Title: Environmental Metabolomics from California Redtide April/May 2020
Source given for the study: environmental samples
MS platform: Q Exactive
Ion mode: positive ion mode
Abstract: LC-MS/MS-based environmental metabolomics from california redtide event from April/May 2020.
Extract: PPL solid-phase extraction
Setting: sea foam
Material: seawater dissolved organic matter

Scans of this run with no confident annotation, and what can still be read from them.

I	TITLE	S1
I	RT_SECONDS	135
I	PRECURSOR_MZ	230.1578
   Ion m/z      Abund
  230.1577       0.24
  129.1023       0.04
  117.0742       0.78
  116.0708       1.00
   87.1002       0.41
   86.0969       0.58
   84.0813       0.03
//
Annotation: C11H21N2O3+; most likely C11H20N2O3 as [M+H]+. No structure assigned. The selected precursor is its M+1 isotope peak.

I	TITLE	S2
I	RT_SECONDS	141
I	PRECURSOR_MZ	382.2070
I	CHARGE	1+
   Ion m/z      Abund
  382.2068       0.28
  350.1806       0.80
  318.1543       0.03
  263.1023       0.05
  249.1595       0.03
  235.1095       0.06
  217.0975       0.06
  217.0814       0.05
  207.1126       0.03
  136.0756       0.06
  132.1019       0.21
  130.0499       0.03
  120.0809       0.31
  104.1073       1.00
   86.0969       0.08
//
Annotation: Precursor loses CH4O to 350.1806. Fragments with one fitting formula: 136.0756 C8H10NO+, 132.1019 C6H14NO2+, 120.0809 C8H10N+, 104.1073 C5H14NO+, 86.0969 C5H12N+. Candidate ion formulas, none certain: C16H32NO9+ (score 0.80, explains 71%).

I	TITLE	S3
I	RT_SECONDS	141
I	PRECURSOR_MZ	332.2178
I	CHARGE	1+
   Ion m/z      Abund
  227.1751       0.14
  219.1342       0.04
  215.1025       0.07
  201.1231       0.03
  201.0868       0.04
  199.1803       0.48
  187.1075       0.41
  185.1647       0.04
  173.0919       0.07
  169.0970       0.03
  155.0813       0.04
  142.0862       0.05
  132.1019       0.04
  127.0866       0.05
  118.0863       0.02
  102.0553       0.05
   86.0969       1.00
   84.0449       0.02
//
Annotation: C15H30N3O5+; most likely C15H29N3O5 as [M+H]+. No structure assigned. Class: Polypeptides.
Fragment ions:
  86.0969 C5H12N+
  102.0553 C4H8NO2+
  127.0866 C6H11N2O+
  142.0862 C7H12NO2+
  173.0919 C7H13N2O3+
  187.1075 C8H15N2O3+
  199.1803 C11H23N2O+
  201.0868 C8H13N2O4+
  215.1025 C9H15N2O4+
  219.1342 C9H19N2O4+
  227.1751 C12H23N2O2+
Structure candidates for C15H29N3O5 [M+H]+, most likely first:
  Ile-Ile-Ser, CCC(C)C(N)C(=O)NC(C(=O)NC(CO)C(=O)O)C(C)CC 9%
  Ile-Leu-Ser, CCC(C)C(N)C(=O)NC(CC(C)C)C(=O)NC(CO)C(=O)O 8%
  Leu-Ile-Ser, CCC(C)C(NC(=O)C(N)CC(C)C)C(=O)NC(CO)C(=O)O 7%
  Leu-Leu-Ser, CC(C)CC(N)C(=O)NC(CC(C)C)C(=O)NC(CO)C(=O)O 5%
  other 71%

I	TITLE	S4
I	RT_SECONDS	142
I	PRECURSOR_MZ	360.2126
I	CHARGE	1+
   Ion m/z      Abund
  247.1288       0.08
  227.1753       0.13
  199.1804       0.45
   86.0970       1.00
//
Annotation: C16H30N3O6+; most likely C16H29N3O6 as [M+H]+. No structure assigned.
Fragment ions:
  86.0970 C5H12N+
  199.1804 C11H23N2O+
  227.1753 C12H23N2O2+
  247.1288 C10H19N2O5+
Structure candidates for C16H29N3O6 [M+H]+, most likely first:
  Ile-Ile-Asp, CCC(C)C(N)C(=O)NC(C(=O)NC(CC(=O)O)C(=O)O)C(C)CC 11%
  Ile-Leu-Asp, CCC(C)C(N)C(=O)NC(CC(C)C)C(=O)NC(CC(=O)O)C(=O)O 9%
  Leu-Ile-Asp, CCC(C)C(NC(=O)C(N)CC(C)C)C(=O)NC(CC(=O)O)C(=O)O 8%
  Leu-Leu-Asp, CC(C)CC(N)C(=O)NC(CC(C)C)C(=O)NC(CC(=O)O)C(=O)O 6%
  other 66%

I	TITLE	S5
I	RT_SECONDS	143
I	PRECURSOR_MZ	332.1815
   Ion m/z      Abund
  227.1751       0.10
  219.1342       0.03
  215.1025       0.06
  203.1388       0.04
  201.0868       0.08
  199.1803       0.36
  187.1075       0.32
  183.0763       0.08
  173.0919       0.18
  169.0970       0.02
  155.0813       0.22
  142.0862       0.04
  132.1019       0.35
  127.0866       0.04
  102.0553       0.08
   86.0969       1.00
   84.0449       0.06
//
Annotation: C14H26N3O6+; most likely C14H25N3O6 as [M+H]+. No structure assigned. This scan alone may not settle the call.
Fragment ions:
  84.0449 C4H6NO+
  86.0969 C5H12N+
  102.0553 C4H8NO2+
  127.0866 C6H11N2O+
  132.1019 C6H14NO2+
  155.0813 C7H11N2O2+
  173.0919 C7H13N2O3+
  183.0763 C8H11N2O3+
  187.1075 C8H15N2O3+
  199.1803 C11H23N2O+
  201.0868 C8H13N2O4+
  215.1025 C9H15N2O4+
  227.1751 C12H23N2O2+
Structure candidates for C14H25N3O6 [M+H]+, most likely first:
  Asp-Val-Val, CC(C)C(NC(=O)C(NC(=O)C(N)CC(=O)O)C(C)C)C(=O)O 13%
  other 87%

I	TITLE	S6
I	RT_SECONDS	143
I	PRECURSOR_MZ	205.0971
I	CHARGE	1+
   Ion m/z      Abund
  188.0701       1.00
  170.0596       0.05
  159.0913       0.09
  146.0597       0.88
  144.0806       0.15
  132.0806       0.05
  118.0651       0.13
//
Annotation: [M+H]+ of C11H12N2O2, probably Tryptophan, NC(Cc1c[nH]c2ccccc12)C(=O)O.
Fragment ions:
  118.0651 C8H8N+ from *c1c[nH]c2ccccc12
  132.0806 C9H10N+ from *Cc1c[nH]c2ccccc12
  144.0806 C10H10N+ loss of CH3NO2
  146.0597 C9H8NO+ loss of C2H5NO
  159.0913 C10H11N2+ tryptophan immonium
  170.0596 C11H8NO+ loss of H2O + NH3
  188.0701 C11H10NO2+ loss of NH3
Structure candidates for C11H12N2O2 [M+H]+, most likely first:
  Tryptophan, NC(Cc1c[nH]c2ccccc12)C(=O)O 84%
  other 16%

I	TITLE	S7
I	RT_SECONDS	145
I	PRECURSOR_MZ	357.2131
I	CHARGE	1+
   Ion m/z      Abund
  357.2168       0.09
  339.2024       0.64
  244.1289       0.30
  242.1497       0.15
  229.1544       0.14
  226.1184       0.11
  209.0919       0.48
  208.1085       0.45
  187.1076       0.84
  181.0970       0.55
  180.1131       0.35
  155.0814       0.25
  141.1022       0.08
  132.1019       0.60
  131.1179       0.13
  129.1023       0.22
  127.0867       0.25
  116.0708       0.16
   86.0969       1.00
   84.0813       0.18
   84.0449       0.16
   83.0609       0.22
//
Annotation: C16H29N4O5+; most likely C16H28N4O5 as [M+H]+. No structure assigned. This scan alone may not settle the call.
Fragment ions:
  83.0609 C4H7N2+
  84.0449 C4H6NO+
  84.0813 C5H10N+
  86.0969 C5H12N+
  116.0708 C5H10NO2+
  127.0867 C6H11N2O+
  129.1023 C6H13N2O+
  131.1179 C6H15N2O+
  132.1019 C6H14NO2+
  141.1022 C7H13N2O+
  155.0814 C7H11N2O2+
  180.1131 C9H14N3O+
  181.0970 C9H13N2O2+
  187.1076 C8H15N2O3+
  208.1085 C10H14N3O2+
  209.0919 C10H13N2O3+
  226.1184 C10H16N3O3+
  229.1544 C11H21N2O3+
  242.1497 C11H20N3O3+
  244.1289 C10H18N3O4+
  339.2024 C16H27N4O4+ loss of H2O
  357.2168 C16H29N4O5+ precursor
Structure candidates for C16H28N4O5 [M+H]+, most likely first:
  Gln-Pro-Leu, CC(C)CC(NC(=O)C1CCCN1C(=O)C(N)CCC(N)=O)C(=O)O 24%
  Gln-Pro-Ile, CCC(C)C(NC(=O)C1CCCN1C(=O)C(N)CCC(N)=O)C(=O)O 14%
  other 62%

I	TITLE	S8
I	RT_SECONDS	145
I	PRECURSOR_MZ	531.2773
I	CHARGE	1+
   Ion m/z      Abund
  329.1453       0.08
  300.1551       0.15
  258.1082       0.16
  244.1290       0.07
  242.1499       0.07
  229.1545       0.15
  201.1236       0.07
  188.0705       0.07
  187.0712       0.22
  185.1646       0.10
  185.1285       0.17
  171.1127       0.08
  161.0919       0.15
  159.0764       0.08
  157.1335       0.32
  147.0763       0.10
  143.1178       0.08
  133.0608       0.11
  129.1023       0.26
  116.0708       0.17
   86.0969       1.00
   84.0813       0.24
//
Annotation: Best ion formula, uncertain: C22H39N6O9+. This spectrum alone may not be enough to confirm it.
Fragment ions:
  84.0813 C5H10N+
  86.0969 C5H12N+
  116.0708 C5H10NO2+
  129.1023 C6H13N2O+
  133.0608 C4H9N2O3+
  143.1178 C7H15N2O+
  147.0763 C5H11N2O3+
  157.1335 C8H17N2O+
  159.0764 C6H11N2O3+
  161.0919 C6H13N2O3+
  171.1127 C8H15N2O2+
  185.1285 C9H17N2O2+
  185.1646 C10H21N2O+
  187.0712 C7H11N2O4+
  188.0705 C11H10NO2+
  201.1236 C9H17N2O3+
  229.1545 C11H21N2O3+
  242.1499 C11H20N3O3+
  244.1290 C10H18N3O4+
  258.1082 C10H16N3O5+
  300.1551 C13H22N3O5+
  329.1453 C13H21N4O6+

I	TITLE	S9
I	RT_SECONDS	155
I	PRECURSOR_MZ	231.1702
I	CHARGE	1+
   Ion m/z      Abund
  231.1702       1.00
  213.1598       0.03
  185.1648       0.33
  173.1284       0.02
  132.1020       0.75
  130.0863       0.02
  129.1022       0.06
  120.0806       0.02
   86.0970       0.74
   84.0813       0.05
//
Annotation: C11H23N2O3+; most likely C11H22N2O3 as [M+H]+. No structure assigned. Class: Carboxylic acids and derivatives.
Fragment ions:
  84.0813 C5H10N+
  86.0970 C5H12N+
  129.1022 C6H13N2O+
  132.1020 C6H14NO2+ loss of C5H9NO
  185.1648 C10H21N2O+ loss of CH2O2
  231.1702 C11H23N2O3+ precursor
Structure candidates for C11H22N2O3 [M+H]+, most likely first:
  Valylleucine, CC(C)CC(NC(=O)C(N)C(C)C)C(=O)O 25%
  ValylIsoleucine, CCC(C)C(NC(=O)C(N)C(C)C)C(=O)O 11%
  Leucylvaline, CC(C)CC(N)C(=O)NC(C(=O)O)C(C)C 4%
  other 60%

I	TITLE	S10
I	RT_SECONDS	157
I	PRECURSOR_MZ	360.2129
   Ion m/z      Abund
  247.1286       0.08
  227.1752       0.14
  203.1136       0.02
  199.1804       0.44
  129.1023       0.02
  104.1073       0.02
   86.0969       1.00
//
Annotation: C16H30N3O6+; most likely C16H29N3O6 as [M+H]+. No structure assigned.
Fragment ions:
  86.0969 C5H12N+
  199.1804 C11H23N2O+
  227.1752 C12H23N2O2+
  247.1286 C10H19N2O5+
Structure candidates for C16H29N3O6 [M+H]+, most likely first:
  Ile-Ile-Asp, CCC(C)C(N)C(=O)NC(C(=O)NC(CC(=O)O)C(=O)O)C(C)CC 11%
  Ile-Leu-Asp, CCC(C)C(N)C(=O)NC(CC(C)C)C(=O)NC(CC(=O)O)C(=O)O 9%
  Leu-Ile-Asp, CCC(C)C(NC(=O)C(N)CC(C)C)C(=O)NC(CC(=O)O)C(=O)O 8%
  Leu-Leu-Asp, CC(C)CC(N)C(=O)NC(CC(C)C)C(=O)NC(CC(=O)O)C(=O)O 6%
  other 66%

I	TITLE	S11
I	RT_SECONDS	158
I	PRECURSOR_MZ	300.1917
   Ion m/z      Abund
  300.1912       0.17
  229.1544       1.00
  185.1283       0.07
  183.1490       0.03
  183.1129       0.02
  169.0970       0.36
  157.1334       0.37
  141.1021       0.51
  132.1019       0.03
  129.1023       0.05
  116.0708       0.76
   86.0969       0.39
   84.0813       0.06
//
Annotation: Tentatively Ala-Pro-Ile, CCC(C)C(NC(=O)C1CCCN1C(=O)C(C)N)C(=O)O or a related isomer (C14H25N3O4, [M+H]+).
Fragment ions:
  84.0813 C5H10N+
  86.0969 C5H12N+
  116.0708 C5H10NO2+
  129.1023 C6H13N2O+
  141.1021 C7H13N2O+
  157.1334 C8H17N2O+
  169.0970 C8H13N2O2+
  185.1283 C9H17N2O2+
  229.1544 C11H21N2O3+ loss of C3H5NO
  300.1912 C14H26N3O4+ precursor
Structure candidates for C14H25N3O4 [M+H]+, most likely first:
  Ala-Pro-Ile, CCC(C)C(NC(=O)C1CCCN1C(=O)C(C)N)C(=O)O 29%
  Ala-Ile-Pro, CCC(C)C(NC(=O)C(C)N)C(=O)N1CCCC1C(=O)O 9%
  Ala-Pro-Leu, CC(C)CC(NC(=O)C1CCCN1C(=O)C(C)N)C(=O)O 6%
  Ala-Leu-Pro, CC(C)CC(NC(=O)C(C)N)C(=O)N1CCCC1C(=O)O 4%
  other 52%

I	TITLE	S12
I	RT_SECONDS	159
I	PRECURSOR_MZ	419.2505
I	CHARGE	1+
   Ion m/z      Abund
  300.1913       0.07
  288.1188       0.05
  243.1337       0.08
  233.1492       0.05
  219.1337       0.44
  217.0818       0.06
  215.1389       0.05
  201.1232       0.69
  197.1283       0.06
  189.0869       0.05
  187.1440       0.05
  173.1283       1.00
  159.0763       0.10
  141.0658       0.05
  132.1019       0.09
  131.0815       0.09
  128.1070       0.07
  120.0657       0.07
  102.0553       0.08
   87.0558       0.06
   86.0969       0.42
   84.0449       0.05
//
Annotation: C18H35N4O7+; most likely C18H34N4O7 as [M+H]+. No structure assigned.
Fragment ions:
  84.0449 C4H6NO+
  86.0969 C5H12N+
  87.0558 C3H7N2O+
  102.0553 C4H8NO2+
  120.0657 C4H10NO3+
  128.1070 C7H14NO+
  132.1019 C6H14NO2+
  141.0658 C6H9N2O2+
  159.0763 C6H11N2O3+
  173.1283 C8H17N2O2+
  187.1440 C9H19N2O2+
  189.0869 C7H13N2O4+
  197.1283 C10H17N2O2+
  201.1232 C9H17N2O3+
  215.1389 C10H19N2O3+
  217.0818 C8H13N2O5+
  219.1337 C9H19N2O4+
  233.1492 C10H21N2O4+
  243.1337 C11H19N2O4+
  288.1188 C11H18N3O6+
  300.1913 C14H26N3O4+

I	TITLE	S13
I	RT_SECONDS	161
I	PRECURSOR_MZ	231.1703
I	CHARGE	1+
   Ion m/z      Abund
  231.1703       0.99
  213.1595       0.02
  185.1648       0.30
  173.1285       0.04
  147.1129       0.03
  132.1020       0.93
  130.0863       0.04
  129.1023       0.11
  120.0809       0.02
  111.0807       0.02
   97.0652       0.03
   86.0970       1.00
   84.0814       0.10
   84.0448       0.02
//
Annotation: C11H23N2O3+; most likely C11H22N2O3 as [M+H]+. No structure assigned.
Fragment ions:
  84.0814 C5H10N+
  86.0970 C5H12N+
  129.1023 C6H13N2O+
  132.1020 C6H14NO2+ loss of C5H9NO
  173.1285 C8H17N2O2+ loss of C3H6O
  185.1648 C10H21N2O+ loss of CH2O2
  231.1703 C11H23N2O3+ precursor
Structure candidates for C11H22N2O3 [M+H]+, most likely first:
  Valylleucine, CC(C)CC(NC(=O)C(N)C(C)C)C(=O)O 25%
  ValylIsoleucine, CCC(C)C(NC(=O)C(N)C(C)C)C(=O)O 11%
  Leucylvaline, CC(C)CC(N)C(=O)NC(C(=O)O)C(C)C 4%
  other 60%

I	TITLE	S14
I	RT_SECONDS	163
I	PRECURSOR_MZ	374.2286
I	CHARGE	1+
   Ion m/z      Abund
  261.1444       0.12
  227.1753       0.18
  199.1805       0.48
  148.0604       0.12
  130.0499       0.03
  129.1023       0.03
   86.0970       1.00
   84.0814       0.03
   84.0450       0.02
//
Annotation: Tentatively Ile-Ile-Glu, CCC(C)C(N)C(=O)NC(C(=O)NC(CCC(=O)O)C(=O)O)C(C)CC or a related isomer (C17H31N3O6, [M+H]+).
Fragment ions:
  86.0970 C5H12N+
  148.0604 C5H10NO4+
  199.1805 C11H23N2O+
  227.1753 C12H23N2O2+
  261.1444 C11H21N2O5+
Structure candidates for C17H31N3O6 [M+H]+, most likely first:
  Ile-Ile-Glu, CCC(C)C(N)C(=O)NC(C(=O)NC(CCC(=O)O)C(=O)O)C(C)CC 17%
  Leu-Leu-Glu, CC(C)CC(N)C(=O)NC(CC(C)C)C(=O)NC(CCC(=O)O)C(=O)O 10%
  Ile-Leu-Glu, CCC(C)C(N)C(=O)NC(CC(C)C)C(=O)NC(CCC(=O)O)C(=O)O 7%
  Leu-Ile-Glu, CCC(C)C(NC(=O)C(N)CC(C)C)C(=O)NC(CCC(=O)O)C(=O)O 5%
  other 61%

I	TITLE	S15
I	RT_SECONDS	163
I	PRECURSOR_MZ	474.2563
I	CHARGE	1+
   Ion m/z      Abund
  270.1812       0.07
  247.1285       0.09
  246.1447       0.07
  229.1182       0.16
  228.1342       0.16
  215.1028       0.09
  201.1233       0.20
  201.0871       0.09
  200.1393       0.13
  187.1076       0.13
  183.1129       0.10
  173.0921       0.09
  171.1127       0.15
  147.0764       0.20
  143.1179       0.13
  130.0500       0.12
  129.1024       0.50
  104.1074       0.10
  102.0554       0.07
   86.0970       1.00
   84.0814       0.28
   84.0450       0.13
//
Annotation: Best ion formula, uncertain: C20H36N5O8+.
Fragment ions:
  84.0450 C4H6NO+
  84.0814 C5H10N+
  86.0970 C5H12N+
  102.0554 C4H8NO2+
  104.1074 C5H14NO+
  129.1024 C6H13N2O+
  130.0500 C5H8NO3+
  143.1179 C7H15N2O+
  147.0764 C5H11N2O3+
  171.1127 C8H15N2O2+
  173.0921 C7H13N2O3+
  183.1129 C9H15N2O2+
  187.1076 C8H15N2O3+
  200.1393 C9H18N3O2+
  201.0871 C8H13N2O4+
  201.1233 C9H17N2O3+
  215.1028 C9H15N2O4+
  228.1342 C10H18N3O3+
  229.1182 C10H17N2O4+
  246.1447 C10H20N3O4+
  247.1285 C10H19N2O5+
  270.1812 C13H24N3O3+

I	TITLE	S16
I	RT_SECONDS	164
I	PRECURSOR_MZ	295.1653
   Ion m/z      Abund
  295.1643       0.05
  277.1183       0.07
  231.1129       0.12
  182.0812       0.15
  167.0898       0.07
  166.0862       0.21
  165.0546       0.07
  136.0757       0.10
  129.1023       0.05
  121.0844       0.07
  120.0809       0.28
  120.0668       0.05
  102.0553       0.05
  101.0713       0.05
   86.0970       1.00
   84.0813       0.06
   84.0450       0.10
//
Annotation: Tentatively H-Leu-Tyr-OH, CC(C)CC(N)C(=O)NC(Cc1ccc(O)cc1)C(=O)O or a related isomer (C15H22N2O4, [M+H]+). Class: Carboxylic acids and derivatives.
Fragment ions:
  84.0450 C4H6NO+
  84.0813 C5H10N+
  86.0970 C5H12N+
  101.0713 C4H9N2O+
  102.0553 C4H8NO2+
  120.0809 C8H10N+
  129.1023 C6H13N2O+
  136.0757 C8H10NO+
  165.0546 C9H9O3+
  166.0862 C9H12NO2+
  182.0812 C9H12NO3+
  231.1129 C13H15N2O2+ loss of C2H8O2
  295.1643 C15H23N2O4+ precursor
Structure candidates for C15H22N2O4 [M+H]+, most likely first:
  H-Leu-Tyr-OH, CC(C)CC(N)C(=O)NC(Cc1ccc(O)cc1)C(=O)O 55%
  Ile-Tyr, CCC(C)C(N)C(=O)NC(Cc1ccc(O)cc1)C(=O)O 11%
  other 34%

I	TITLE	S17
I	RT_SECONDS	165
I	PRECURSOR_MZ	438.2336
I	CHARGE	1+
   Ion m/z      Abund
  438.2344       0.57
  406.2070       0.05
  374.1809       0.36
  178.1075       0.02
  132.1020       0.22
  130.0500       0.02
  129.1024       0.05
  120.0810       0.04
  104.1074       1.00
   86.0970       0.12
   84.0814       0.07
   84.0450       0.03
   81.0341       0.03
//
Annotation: Best ion formula, uncertain: C18H33N5NaO6+. Another ion of the same compound would help confirm this.
Fragment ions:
  84.0814 C5H10N+
  86.0970 C5H12N+
  104.1074 C5H14NO+
  120.0810 C8H10N+
  129.1024 C6H13N2O+
  132.1020 C6H14NO2+
  406.2070 C17H29N5NaO5+ loss of CH4O
  438.2344 C18H33N5NaO6+ precursor

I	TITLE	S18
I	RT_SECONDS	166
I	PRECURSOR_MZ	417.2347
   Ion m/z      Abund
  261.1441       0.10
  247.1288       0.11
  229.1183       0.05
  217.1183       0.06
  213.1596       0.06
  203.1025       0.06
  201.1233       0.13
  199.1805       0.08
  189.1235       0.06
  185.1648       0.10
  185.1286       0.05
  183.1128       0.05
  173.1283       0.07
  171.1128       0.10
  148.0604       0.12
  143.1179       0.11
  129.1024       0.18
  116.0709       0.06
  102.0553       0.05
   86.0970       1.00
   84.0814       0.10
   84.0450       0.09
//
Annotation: C18H33N4O7+; most likely C18H32N4O7 as [M+H]+. No structure assigned. Class: Polypeptides.
Fragment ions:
  84.0450 C4H6NO+
  84.0814 C5H10N+
  86.0970 C5H12N+
  102.0553 C4H8NO2+
  116.0709 C5H10NO2+
  129.1024 C6H13N2O+
  143.1179 C7H15N2O+
  148.0604 C5H10NO4+
  171.1128 C8H15N2O2+
  173.1283 C8H17N2O2+
  183.1128 C9H15N2O2+
  185.1286 C9H17N2O2+
  185.1648 C10H21N2O+
  189.1235 C8H17N2O3+
  199.1805 C11H23N2O+
  201.1233 C9H17N2O3+
  203.1025 C8H15N2O4+
  213.1596 C11H21N2O2+
  217.1183 C9H17N2O4+
  229.1183 C10H17N2O4+
  247.1288 C10H19N2O5+
  261.1441 C11H21N2O5+

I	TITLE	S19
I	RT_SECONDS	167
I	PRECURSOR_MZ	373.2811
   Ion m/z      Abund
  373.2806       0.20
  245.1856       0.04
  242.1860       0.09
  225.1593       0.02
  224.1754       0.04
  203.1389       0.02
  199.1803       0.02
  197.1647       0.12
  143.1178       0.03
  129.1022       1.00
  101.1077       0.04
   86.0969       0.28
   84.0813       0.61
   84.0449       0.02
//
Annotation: Tentatively Leu-Lys-Leu, CC(C)CC(N)C(=O)NC(CCCCN)C(=O)NC(CC(C)C)C(=O)O or a related isomer (C18H36N4O4, [M+H]+). Class: Polypeptides.
Fragment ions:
  84.0813 C5H10N+
  86.0969 C5H12N+
  101.1077 C5H13N2+
  129.1022 C6H13N2O+
  197.1647 C11H21N2O+
  242.1860 C12H24N3O2+
  245.1856 C12H25N2O3+
  373.2806 C18H37N4O4+ precursor

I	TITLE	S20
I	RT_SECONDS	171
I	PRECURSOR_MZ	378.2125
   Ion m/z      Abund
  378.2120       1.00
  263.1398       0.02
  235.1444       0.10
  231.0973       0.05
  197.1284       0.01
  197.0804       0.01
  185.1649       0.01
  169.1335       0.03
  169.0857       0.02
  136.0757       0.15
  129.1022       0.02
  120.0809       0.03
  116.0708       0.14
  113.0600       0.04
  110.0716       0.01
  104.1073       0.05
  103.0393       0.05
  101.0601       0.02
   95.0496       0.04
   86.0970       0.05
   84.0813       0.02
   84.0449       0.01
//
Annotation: Fragments with one fitting formula: 169.1335 C9H17N2O+, 136.0757 C8H10NO+, 129.1022 C6H13N2O+, 120.0809 C8H10N+, 116.0708 C5H10NO2+, 113.0600 C6H9O2+, 110.0716 C5H8N3+, 104.1073 C5H14NO+, 103.0393 C4H7O3+, 101.0601 C5H9O2+, 95.0496 C6H7O+, 86.0970 C5H12N+, 84.0813 C5H10N+, 84.0449 C4H6NO+.

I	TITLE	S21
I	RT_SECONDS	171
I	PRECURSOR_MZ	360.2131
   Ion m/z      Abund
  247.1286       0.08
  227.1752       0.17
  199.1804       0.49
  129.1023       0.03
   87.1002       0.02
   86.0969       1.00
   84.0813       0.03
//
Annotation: C16H30N3O6+; most likely C16H29N3O6 as [M+H]+. No structure assigned.
Fragment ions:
  86.0969 C5H12N+
  199.1804 C11H23N2O+
  227.1752 C12H23N2O2+
  247.1286 C10H19N2O5+
Structure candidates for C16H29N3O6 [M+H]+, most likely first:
  Ile-Ile-Asp, CCC(C)C(N)C(=O)NC(C(=O)NC(CC(=O)O)C(=O)O)C(C)CC 11%
  Ile-Leu-Asp, CCC(C)C(N)C(=O)NC(CC(C)C)C(=O)NC(CC(=O)O)C(=O)O 9%
  Leu-Ile-Asp, CCC(C)C(NC(=O)C(N)CC(C)C)C(=O)NC(CC(=O)O)C(=O)O 8%
  Leu-Leu-Asp, CC(C)CC(N)C(=O)NC(CC(C)C)C(=O)NC(CC(=O)O)C(=O)O 6%
  other 66%

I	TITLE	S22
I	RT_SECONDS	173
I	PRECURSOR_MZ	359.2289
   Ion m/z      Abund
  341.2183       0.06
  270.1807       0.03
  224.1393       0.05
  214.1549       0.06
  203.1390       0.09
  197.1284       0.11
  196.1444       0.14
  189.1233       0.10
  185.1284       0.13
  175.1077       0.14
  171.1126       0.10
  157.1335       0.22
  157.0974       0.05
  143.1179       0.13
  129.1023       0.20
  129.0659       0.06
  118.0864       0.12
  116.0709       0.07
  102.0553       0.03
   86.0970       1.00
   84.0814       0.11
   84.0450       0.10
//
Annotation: C16H31N4O5+; most likely C16H30N4O5 as [M+H]+. No structure assigned.
Fragment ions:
  84.0450 C4H6NO+
  84.0814 C5H10N+
  86.0970 C5H12N+
  116.0709 C5H10NO2+
  118.0864 C5H12NO2+
  129.0659 C5H9N2O2+
  129.1023 C6H13N2O+
  143.1179 C7H15N2O+
  157.0974 C7H13N2O2+
  157.1335 C8H17N2O+
  171.1126 C8H15N2O2+
  175.1077 C7H15N2O3+
  185.1284 C9H17N2O2+
  189.1233 C8H17N2O3+
  196.1444 C10H18N3O+
  197.1284 C10H17N2O2+
  203.1390 C9H19N2O3+
  214.1549 C10H20N3O2+
  224.1393 C11H18N3O2+
  341.2183 C16H29N4O4+ loss of H2O
